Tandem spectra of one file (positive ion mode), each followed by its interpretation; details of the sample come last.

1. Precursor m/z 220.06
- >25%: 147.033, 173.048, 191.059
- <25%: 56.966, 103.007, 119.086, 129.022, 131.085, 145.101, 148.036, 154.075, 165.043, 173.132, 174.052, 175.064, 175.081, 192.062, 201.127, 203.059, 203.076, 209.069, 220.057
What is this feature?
No confident formula. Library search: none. It comes off at 37.5 min.

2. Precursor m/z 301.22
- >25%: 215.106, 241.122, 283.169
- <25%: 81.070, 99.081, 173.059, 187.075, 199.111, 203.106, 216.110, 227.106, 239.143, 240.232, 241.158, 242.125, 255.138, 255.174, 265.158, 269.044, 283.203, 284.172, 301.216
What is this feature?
Small ions: 99.081 C6H11O+. No confident formula. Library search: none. It comes off at 37.3 min.

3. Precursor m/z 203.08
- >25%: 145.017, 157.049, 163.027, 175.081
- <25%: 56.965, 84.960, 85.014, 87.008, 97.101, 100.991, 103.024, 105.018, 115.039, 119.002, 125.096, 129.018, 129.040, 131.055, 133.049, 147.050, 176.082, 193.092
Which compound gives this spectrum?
Small ions: 157.049 C7H9O4+, 133.049 C5H9O4+, 129.018 C5H5O4+, 125.096 C8H13O+. No confident formula. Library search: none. It comes off at 37.5 min.

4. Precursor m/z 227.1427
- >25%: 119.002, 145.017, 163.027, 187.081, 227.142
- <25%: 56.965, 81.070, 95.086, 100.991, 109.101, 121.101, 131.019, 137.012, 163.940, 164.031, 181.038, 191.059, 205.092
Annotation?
Small ions: 109.101 C8H13+, 95.086 C7H11+. No confident formula. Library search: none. It comes off at 37.4 min.

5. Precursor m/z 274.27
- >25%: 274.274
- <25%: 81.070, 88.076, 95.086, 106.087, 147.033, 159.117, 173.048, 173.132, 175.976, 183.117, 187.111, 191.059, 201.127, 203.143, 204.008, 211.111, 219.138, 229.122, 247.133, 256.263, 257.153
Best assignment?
No confident formula. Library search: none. It comes off at 37.3 min.

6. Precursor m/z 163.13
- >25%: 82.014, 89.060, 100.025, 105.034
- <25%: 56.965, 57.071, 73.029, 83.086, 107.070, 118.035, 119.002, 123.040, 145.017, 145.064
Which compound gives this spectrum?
Small ions: 89.060 C4H9O2+. No confident formula. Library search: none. It comes off at 37.3 min.

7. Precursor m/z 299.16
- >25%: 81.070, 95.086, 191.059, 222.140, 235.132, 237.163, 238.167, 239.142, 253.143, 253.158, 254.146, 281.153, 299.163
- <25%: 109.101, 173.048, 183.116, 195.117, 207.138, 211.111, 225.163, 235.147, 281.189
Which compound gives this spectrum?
Small ions: 109.101 C8H13+, 95.086 C7H11+. No confident formula. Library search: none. It comes off at 37.4 min.

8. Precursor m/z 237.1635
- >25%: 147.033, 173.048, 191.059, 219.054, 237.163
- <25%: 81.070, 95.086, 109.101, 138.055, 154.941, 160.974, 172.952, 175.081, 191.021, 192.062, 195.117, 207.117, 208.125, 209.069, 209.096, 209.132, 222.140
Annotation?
Small ions: 109.101 C8H13+, 95.086 C7H11+. No confident formula. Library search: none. It comes off at 37.4 min.

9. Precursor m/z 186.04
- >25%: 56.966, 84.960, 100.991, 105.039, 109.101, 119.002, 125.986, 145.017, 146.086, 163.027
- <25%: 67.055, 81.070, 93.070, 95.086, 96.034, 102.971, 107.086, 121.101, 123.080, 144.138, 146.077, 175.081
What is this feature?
No confident formula. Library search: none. It comes off at 37.5 min.

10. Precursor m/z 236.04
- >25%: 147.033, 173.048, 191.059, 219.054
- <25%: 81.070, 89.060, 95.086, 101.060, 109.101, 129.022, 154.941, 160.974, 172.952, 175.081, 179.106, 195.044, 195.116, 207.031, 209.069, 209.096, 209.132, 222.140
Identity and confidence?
No confident formula. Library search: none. It comes off at 37.4 min.

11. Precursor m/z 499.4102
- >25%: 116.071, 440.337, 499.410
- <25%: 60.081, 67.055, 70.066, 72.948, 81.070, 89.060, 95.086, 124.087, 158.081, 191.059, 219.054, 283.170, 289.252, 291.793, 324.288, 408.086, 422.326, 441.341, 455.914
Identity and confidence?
Small ions: 158.081 C7H12NO3+, 124.087 C6H10N3+, 116.071 C5H10NO2+, 95.086 C7H11+, 89.060 C4H9O2+. No confident formula. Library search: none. It comes off at 37.5 min.

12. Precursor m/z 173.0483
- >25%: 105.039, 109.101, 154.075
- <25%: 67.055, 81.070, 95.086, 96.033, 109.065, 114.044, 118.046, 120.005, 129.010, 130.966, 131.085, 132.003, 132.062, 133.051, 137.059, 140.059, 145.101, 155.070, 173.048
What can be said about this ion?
Small ions: 109.065 C7H9O+. No confident formula. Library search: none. It comes off at 37.5 min.

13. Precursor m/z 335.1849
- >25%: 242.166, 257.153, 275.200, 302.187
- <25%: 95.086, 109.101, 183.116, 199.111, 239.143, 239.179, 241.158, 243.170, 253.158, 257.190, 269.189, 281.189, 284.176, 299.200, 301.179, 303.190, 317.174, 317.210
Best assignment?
Reads as calcium adduct ion (CaC17H31N2S+). (p = 0.51). It comes off at 37.2 min.

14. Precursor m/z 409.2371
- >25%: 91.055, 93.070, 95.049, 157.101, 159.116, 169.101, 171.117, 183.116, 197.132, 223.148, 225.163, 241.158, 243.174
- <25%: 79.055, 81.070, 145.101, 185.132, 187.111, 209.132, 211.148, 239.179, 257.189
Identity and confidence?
Small ions: 171.117 C13H15+, 169.101 C13H13+, 159.116 C12H15+, 157.101 C12H13+, 145.101 C11H13+, 95.049 C6H7O+, 91.055 C7H7+. No confident formula. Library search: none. It comes off at 37.5 min.

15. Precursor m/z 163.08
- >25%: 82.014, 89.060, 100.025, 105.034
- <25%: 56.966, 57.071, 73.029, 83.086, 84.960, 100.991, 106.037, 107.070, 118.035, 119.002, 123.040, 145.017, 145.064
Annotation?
Small ions: 89.060 C4H9O2+. No confident formula. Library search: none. It comes off at 37.3 min.

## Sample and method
Organism or sample type: Aspergillus wentii
MS platform: Q Exactive
Study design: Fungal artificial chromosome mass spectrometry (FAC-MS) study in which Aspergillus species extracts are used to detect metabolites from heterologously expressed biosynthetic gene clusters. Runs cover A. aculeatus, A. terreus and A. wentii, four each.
Dataset: FAC-MS A terreus
